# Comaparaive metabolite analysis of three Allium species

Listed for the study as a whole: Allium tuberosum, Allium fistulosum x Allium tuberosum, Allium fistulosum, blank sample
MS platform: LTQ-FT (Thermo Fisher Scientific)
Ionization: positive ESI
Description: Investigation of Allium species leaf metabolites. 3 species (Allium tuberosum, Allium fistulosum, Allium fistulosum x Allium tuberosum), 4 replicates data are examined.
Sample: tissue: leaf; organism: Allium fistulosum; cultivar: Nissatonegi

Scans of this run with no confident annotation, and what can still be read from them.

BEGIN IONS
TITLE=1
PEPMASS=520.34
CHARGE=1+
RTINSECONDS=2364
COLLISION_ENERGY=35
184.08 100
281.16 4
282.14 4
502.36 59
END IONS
Tentatively the lipid LPC 18:2 (C26H50NO7P, [M+H]+). (p = 0.69)

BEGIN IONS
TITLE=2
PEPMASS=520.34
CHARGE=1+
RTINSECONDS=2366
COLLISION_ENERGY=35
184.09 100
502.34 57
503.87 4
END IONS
Tentative composition C26H51NO7P+. This scan alone may not settle the call.

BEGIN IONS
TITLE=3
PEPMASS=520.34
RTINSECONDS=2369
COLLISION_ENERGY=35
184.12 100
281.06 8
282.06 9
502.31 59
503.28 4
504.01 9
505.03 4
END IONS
Tentative composition C26H51NO7P+. This scan alone may not settle the call.

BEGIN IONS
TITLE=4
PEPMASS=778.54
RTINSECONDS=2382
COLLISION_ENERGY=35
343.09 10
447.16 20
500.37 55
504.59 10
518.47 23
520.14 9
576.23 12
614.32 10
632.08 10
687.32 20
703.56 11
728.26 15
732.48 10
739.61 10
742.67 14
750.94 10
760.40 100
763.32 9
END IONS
Tentative composition C44H77NO8P+.

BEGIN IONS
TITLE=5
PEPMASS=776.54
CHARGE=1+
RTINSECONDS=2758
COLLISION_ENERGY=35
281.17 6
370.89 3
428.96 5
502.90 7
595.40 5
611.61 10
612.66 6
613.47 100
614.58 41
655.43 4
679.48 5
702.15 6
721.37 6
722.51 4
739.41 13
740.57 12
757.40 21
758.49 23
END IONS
Tentative composition C41H79NO10P+.

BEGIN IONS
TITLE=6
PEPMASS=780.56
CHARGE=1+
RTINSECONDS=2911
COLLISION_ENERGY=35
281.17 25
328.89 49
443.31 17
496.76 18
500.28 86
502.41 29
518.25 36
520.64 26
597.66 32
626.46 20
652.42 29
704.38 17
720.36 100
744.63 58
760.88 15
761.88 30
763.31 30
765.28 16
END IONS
Tentative composition C44H79NO8P+.

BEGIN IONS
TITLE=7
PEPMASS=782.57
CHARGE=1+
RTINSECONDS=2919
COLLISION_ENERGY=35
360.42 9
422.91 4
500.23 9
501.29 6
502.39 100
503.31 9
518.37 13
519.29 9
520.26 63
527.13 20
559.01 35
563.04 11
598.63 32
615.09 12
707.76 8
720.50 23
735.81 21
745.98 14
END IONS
Tentatively the lipid PC 36:4 (C44H80NO8P, [M+H]+).

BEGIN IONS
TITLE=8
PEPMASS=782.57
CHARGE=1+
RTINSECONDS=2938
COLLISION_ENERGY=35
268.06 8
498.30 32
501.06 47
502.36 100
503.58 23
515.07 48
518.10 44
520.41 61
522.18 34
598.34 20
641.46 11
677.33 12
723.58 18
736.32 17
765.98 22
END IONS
Tentative composition C44H81NO8P+.
